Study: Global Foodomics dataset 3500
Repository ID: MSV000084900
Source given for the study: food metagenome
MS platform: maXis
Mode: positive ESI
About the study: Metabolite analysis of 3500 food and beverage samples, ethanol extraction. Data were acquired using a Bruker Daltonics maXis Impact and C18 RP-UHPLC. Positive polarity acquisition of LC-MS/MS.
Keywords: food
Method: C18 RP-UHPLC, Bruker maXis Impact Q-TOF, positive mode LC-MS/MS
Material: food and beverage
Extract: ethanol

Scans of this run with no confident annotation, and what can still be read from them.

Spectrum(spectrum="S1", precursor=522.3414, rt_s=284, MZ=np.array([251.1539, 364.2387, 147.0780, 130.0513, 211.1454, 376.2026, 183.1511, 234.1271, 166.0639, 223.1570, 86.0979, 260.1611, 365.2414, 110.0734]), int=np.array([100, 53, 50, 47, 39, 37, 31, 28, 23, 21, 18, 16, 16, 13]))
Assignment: Unknown.

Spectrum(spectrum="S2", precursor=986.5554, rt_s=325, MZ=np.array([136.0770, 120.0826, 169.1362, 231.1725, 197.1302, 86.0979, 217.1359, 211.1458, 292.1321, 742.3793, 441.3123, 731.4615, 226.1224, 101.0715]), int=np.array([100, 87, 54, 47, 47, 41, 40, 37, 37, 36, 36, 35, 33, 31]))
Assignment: Small ions: 101.0715 C4H9N2O+.

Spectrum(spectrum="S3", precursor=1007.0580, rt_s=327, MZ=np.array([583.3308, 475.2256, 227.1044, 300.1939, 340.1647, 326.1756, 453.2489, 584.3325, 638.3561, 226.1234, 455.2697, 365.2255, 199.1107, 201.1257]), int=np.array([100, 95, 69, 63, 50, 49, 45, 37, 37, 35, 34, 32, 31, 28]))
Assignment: No confident match or formula.

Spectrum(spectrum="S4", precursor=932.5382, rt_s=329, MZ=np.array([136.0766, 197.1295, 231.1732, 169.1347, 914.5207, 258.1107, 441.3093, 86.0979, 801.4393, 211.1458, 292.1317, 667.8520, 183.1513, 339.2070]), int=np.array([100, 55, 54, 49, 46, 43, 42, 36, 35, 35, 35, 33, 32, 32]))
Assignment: Small ions: 169.1347 C9H17N2O+, 136.0766 C8H10NO+.

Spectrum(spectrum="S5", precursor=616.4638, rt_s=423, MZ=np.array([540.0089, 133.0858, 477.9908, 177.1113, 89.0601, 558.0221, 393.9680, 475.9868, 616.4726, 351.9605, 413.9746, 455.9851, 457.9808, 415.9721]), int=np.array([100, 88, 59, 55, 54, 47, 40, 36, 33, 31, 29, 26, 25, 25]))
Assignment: C30H66NO11+; most likely C30H62O11 as [M+NH4]+. No structure assigned. Much of the strong signal is not assigned to this ion.

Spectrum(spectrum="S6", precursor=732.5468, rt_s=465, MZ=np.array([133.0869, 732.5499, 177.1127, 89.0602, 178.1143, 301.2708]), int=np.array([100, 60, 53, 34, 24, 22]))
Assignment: Tentatively CCCCCCCCCCCCOCCOCCOCCOCCOCCOCCOCCOCCOCCOCCOCCOCCO or a related isomer (C36H74O13, [M+NH4]+).
Annotated peaks: 732.5499: precursor; 177.1127: C8H17O4+; 133.0869: C6H13O3+; 89.0602: C4H9O2+
Chance of each structure for C36H74O13 [M+NH4]+: 0.51 CCCCCCCCCCCCOCCOCCOCCOCCOCCOCCOCCOCCOCCOCCOCCOCCO; 0.49 not listed

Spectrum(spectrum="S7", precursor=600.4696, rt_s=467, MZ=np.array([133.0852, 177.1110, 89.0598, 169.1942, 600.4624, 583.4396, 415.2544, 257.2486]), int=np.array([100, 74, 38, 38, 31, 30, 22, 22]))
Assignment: Tentatively Polidocanol, CCCCCCCCCCCCOCCOCCOCCOCCOCCOCCOCCOCCOCCO or a related isomer (C30H62O10, [M+NH4]+). Class: Organooxygen compounds.
Annotated peaks: 600.4624: precursor; 583.4396: C30H63O10+ loss of NH3; 415.2544: C18H39O10+ loss of C12H27N; 257.2486: C16H33O2+; 133.0852: C6H13O3+; 89.0598: C4H9O2+
Chance of each structure for C30H62O10 [M+NH4]+: 0.56 Polidocanol, CCCCCCCCCCCCOCCOCCOCCOCCOCCOCCOCCOCCOCCO; 0.44 not listed

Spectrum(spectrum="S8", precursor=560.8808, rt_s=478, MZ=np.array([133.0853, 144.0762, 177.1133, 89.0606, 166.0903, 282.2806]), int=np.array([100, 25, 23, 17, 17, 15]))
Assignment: Small ions: 144.0762 C5H10N3O2+, 89.0606 C4H9O2+.

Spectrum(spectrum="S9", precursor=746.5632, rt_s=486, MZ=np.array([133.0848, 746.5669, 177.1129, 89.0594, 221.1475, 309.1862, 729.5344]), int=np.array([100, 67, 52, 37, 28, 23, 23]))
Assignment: C37H80NO13+; most likely C37H76O13 as [M+NH4]+. No structure assigned.
Annotated peaks: 746.5669: precursor; 729.5344: C37H77O13+ loss of NH3; 309.1862: C21H25O2+; 177.1129: C8H17O4+; 89.0594: C4H9O2+
Chance of each structure for C37H76O13 [M+NH4]+: 0.44 CCCCCCCCCCCCCOCCOCCOCCOCCOCCOCCOCCOCCOCCOCCOCCOCCO; 0.56 not listed

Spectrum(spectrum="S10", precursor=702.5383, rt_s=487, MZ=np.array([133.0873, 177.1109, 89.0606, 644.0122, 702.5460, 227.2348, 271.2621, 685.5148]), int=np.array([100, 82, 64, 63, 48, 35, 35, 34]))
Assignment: C35H76NO12+; most likely C35H72O12 as [M+NH4]+. No structure assigned.

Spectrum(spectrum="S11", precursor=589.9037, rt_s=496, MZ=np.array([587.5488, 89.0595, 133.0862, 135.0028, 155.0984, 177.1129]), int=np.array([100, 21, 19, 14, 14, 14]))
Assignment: Small ions: 133.0862 C6H13O3+, 89.0595 C4H9O2+.

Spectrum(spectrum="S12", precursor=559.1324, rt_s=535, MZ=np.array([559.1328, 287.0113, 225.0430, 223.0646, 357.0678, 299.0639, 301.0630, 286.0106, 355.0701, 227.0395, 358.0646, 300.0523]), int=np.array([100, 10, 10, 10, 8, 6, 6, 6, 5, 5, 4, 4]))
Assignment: Likely siloxane background ion. This scan alone may not settle the call.

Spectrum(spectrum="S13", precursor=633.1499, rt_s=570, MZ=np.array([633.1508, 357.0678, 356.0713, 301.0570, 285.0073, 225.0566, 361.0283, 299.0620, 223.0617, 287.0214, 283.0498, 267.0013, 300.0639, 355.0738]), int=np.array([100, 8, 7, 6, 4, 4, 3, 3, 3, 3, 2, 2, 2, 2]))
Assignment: Likely siloxane background ion.

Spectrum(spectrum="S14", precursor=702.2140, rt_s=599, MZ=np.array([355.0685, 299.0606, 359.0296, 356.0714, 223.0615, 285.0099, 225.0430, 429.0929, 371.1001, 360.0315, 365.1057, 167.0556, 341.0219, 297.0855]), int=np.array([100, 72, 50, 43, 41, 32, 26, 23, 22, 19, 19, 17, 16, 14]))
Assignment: Likely siloxane background ion.

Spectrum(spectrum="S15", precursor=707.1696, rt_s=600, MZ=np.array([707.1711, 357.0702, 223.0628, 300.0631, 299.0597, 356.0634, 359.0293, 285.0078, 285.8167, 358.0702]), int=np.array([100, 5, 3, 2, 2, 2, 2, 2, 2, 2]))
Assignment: Likely siloxane background ion. This scan alone may not settle the call.

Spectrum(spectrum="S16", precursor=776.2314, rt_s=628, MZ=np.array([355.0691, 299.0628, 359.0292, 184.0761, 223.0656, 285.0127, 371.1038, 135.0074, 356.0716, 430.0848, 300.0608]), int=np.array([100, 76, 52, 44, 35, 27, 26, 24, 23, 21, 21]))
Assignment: Likely siloxane background ion.

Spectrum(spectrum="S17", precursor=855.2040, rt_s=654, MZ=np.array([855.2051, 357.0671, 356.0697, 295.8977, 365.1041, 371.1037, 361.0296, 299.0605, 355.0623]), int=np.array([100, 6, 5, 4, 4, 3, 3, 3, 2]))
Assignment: Likely siloxane background ion. This scan alone may not settle the call.

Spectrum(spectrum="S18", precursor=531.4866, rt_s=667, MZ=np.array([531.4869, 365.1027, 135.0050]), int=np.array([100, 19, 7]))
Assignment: Ion formula C32H64N2NaO2+; adduct and structure open. This ion alone may not settle the call.

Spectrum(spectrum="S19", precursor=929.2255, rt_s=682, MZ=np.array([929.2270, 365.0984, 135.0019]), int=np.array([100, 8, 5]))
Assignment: Likely siloxane background ion. This scan alone may not settle the call.

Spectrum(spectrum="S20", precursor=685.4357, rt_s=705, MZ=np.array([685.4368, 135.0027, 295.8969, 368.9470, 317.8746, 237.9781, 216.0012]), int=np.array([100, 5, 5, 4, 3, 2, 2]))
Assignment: Best ion formula, uncertain: C42H63NaO4P+. This ion alone may not settle the call.

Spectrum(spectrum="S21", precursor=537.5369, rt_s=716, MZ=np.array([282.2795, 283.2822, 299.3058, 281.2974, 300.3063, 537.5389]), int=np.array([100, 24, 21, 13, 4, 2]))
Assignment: Tentatively N-[2-(hexadecanoylamino)ethyl]hexadecanamide, CCCCCCCCCCCCCCCC(=O)NCCNC(=O)CCCCCCCCCCCCCCC or a related isomer (C34H68N2O2, [M+H]+). This scan alone may not settle the call.
Annotated peaks: 537.5389: precursor; 299.3058: C18H39N2O+; 282.2795: C18H36NO+
Chance of each structure for C34H68N2O2 [M+H]+: 0.57 N-[2-(hexadecanoylamino)ethyl]hexadecanamide, CCCCCCCCCCCCCCCC(=O)NCCNC(=O)CCCCCCCCCCCCCCC; 0.43 not listed

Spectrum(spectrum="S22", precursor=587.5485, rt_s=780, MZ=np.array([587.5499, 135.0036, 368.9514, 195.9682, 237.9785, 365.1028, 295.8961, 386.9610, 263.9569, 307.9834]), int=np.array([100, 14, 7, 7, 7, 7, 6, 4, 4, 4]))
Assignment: Likely inorganic or metal-containing ion. This scan alone may not settle the call.

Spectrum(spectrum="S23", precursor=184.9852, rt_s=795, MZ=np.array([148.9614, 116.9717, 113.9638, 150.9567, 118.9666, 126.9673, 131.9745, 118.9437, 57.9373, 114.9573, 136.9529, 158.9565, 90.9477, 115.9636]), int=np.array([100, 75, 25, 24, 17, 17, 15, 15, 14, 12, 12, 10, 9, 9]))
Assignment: Likely inorganic or metal-containing ion.

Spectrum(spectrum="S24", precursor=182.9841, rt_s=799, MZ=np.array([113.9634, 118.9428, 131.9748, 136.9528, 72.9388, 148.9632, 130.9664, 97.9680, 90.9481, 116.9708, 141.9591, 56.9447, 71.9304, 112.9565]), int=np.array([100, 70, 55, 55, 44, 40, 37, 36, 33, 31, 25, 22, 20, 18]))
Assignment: Likely inorganic or metal-containing ion.
